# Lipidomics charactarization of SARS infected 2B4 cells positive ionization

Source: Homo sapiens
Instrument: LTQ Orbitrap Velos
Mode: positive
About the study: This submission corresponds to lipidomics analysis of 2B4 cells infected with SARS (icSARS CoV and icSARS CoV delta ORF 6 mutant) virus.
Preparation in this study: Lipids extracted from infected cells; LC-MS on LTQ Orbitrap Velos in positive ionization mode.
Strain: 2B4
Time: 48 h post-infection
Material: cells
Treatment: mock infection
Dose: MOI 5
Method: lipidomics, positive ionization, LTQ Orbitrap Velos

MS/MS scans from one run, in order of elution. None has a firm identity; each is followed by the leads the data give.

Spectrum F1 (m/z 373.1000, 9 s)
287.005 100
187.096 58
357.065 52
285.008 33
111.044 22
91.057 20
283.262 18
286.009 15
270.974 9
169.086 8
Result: By mass alone: 169.086 C9H13O3+, 111.044 C6H7O2+.

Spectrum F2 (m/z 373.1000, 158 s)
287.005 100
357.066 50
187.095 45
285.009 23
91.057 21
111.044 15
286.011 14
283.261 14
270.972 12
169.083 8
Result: By mass alone: 111.044 C6H7O2+.

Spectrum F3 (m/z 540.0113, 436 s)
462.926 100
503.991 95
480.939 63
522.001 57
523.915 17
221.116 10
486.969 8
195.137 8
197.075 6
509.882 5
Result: Neutral losses: H2O to 522.001, 2 H2O to 503.991, C3H9N to 480.939.

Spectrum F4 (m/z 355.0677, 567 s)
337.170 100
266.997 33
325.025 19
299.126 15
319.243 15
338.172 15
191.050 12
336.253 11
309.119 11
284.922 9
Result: Reads as siloxane background ion. This scan alone may not settle the call. Confidence 0.93.

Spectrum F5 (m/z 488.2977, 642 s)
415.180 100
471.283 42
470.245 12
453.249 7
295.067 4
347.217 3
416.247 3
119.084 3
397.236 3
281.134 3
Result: Ion formula probably C28H42NO6+. This scan alone may not settle the call. Much of the strong signal is not assigned to this ion.

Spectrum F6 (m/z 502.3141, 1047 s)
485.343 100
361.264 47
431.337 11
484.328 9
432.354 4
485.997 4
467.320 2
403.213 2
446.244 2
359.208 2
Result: Ion formula probably C29H44NO6+. This spectrum alone may not be enough to confirm it. Much of the strong signal is not assigned to this ion.

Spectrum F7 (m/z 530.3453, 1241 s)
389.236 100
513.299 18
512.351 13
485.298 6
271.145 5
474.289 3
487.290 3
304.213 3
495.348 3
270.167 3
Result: Ion formula probably C31H48NO6+. This scan alone may not settle the call.

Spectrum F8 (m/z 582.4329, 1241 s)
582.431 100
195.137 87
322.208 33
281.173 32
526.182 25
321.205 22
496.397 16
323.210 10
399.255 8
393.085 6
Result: Unassigned.

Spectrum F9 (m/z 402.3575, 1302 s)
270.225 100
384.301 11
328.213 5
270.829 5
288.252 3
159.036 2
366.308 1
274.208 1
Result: Ion formula probably C23H48NO4+. This scan alone may not settle the call. Much of the strong signal is not assigned to this ion.

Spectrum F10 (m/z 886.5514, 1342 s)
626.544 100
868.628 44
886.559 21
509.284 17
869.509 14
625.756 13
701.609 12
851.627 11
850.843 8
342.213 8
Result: Tentatively the lipid PC 42:10;O2 (C50H80NO10P, [M+H]+). This scan alone may not settle the call. Confidence 0.65.
Annotated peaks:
509.284: C24H46O9P+
701.609: C48H79NO2+•
886.559: C50H81NO10P+ (precursor)

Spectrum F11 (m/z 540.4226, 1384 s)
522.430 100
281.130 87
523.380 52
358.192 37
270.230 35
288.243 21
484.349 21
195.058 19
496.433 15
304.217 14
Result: Ion formula probably C31H58NO6+. This scan alone may not settle the call. Much of the strong signal is not assigned to this ion.

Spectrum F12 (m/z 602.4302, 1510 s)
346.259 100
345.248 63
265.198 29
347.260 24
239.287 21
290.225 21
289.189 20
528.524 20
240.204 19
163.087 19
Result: Unassigned.

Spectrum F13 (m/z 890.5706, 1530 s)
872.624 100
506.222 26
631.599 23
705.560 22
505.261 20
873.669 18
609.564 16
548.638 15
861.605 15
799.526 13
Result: Ion formula probably C46H85NO13P+.

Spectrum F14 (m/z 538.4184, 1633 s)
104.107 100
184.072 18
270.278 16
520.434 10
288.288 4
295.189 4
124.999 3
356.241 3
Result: Tentative formulas, best first: C30H56N3O5+ (83% of fragment height). Top candidate: [M+H]+ of C30H55N3O5. Assuming C30H56N3O5+: peaks explained: 288.288 C17H38NO2+, 270.278 C17H36NO+, 104.107 C5H14NO+.

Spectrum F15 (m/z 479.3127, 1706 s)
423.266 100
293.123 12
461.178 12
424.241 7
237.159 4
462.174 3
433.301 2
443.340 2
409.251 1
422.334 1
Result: Tentative formulas, best first: C31H43O4+ (39% of fragment height).

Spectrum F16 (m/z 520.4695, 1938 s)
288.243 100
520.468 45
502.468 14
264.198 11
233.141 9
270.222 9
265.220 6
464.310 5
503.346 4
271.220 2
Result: Tentative formulas, best first: C33H62NO3+ (36% of fragment height).

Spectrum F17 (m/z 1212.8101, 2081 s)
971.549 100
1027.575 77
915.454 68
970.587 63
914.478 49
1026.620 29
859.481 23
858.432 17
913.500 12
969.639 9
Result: Ion formula probably C61H109N11NaO12+. The selected precursor is its M+2 isotope peak. Confidence 0.52.

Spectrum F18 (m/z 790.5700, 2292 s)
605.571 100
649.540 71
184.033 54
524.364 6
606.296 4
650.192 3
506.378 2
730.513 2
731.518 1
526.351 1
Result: Ion formula probably C46H81NO7P+. Confidence 0.51.
Annotated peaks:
649.540: C43H71NO3+•

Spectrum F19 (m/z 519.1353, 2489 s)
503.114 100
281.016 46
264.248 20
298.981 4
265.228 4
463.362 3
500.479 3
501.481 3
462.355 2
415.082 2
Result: Reads as siloxane background ion. This scan alone may not settle the call. Confidence 0.93.

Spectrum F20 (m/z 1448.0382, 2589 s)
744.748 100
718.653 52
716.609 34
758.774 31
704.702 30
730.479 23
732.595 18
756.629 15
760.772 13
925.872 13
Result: The ion is C82H149N2O14P2+. Another ion of the same compound would help confirm this. Much of the strong signal is not assigned to this ion.

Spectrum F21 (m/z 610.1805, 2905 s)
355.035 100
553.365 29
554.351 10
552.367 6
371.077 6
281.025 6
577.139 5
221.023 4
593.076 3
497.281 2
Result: Reads as siloxane background ion. This scan alone may not settle the call. Confidence 0.93.

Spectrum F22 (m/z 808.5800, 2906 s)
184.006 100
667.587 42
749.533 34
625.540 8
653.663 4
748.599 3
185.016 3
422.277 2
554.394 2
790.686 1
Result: Ion formula probably C46H83NO8P+. Confidence 0.64.
Annotated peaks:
667.587: C44H77NO3+•
749.533: C43H76NO7P+•

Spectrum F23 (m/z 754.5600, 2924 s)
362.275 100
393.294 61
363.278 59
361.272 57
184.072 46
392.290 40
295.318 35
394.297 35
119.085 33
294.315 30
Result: By mass alone: 119.085 C9H11+.

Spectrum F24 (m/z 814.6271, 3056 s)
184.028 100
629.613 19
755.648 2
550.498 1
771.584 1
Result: Ion formula probably C46H89NO8P+. Confidence 0.78.
Annotated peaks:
184.028: C8H9O3P+•

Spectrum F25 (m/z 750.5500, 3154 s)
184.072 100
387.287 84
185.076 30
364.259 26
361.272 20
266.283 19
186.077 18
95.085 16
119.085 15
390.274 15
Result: By mass alone: 119.085 C9H11+, 95.085 C7H11+.

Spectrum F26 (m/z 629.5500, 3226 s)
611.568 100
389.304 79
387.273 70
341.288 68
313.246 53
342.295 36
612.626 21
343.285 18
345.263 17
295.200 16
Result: Ion formula probably C41H73O4+. This scan alone may not settle the call. Much of the strong signal is not assigned to this ion.

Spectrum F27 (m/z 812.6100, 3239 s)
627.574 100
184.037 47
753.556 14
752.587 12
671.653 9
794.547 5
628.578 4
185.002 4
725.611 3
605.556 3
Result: Ion formula probably C46H87NO8P+. This scan alone may not settle the call.

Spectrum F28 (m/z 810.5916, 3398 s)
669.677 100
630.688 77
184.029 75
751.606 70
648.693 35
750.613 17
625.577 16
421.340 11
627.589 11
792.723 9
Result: Ion formula probably C44H86NNaO8P+. Another ion of the same compound would help confirm this.

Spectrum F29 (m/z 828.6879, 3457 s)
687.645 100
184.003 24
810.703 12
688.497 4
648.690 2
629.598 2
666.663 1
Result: Ion formula probably C48H94NO9+. Another ion of the same compound would help confirm this. Confidence 0.71.
Annotated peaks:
687.645: C42H87O6+

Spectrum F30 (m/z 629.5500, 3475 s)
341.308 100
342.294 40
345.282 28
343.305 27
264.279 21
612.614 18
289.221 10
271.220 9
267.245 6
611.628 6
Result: Ion formula probably C41H73O4+. This scan alone may not settle the call.

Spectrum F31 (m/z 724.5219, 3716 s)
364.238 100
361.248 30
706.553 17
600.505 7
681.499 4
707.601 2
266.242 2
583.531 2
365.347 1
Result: Tentative formulas, best first: C39H76NNaO7P+ (66% of fragment height); C43H70N3O6+ (66% of fragment height).

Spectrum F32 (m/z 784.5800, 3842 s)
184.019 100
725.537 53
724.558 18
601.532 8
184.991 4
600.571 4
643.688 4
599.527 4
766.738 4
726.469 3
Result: Ion formula probably C44H83NO8P+. This scan alone may not settle the call. Much of the strong signal is not assigned to this ion.

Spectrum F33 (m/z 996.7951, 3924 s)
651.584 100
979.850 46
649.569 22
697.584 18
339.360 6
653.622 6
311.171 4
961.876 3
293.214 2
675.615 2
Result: Ion formula probably C65H106NO6+.
Annotated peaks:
339.360: C23H47O+
649.569: C48H73+
651.584: C48H75+
653.622: C45H81O2+

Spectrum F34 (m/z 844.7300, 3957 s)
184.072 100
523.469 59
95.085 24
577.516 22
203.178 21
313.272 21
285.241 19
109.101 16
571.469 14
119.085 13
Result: By mass alone: 119.085 C9H11+, 109.101 C8H13+, 95.085 C7H11+.
